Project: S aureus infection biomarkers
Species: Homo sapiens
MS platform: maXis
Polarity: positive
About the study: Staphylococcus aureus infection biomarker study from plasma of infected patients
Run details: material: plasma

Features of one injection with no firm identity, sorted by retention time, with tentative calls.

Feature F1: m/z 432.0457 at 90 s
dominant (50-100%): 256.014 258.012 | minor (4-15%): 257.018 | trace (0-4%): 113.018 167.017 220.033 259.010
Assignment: Ion formula probably C15H16Cl2N5O6+. (p = 0.59).
Structure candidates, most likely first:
0.07 Nc1nnc(-c2cccc(Cl)c2Cl)c(NC2OC(C(=O)O)C(O)C(O)C2O)n1 as [M+H]+
0.04 Nc1nc(N)[n+](C2OC(C(=O)O)C(O)C(O)C2O)nc1-c1cccc(Cl)c1Cl as [M]+
0.89 none of these
Fragment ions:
m/z 256.014 C9H8Cl2N5+ (loss of C6H8O6)

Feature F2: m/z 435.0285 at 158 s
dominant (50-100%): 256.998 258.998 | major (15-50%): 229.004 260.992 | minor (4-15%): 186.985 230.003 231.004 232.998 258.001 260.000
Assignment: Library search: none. No confident formula. Mass differences fit C6H8O6 to 258.998.

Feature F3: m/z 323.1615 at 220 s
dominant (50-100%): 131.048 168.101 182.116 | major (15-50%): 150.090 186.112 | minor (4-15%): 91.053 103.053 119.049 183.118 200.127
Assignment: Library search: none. No confident formula. Small ions: 103.053 C8H7+, 91.053 C7H7+.
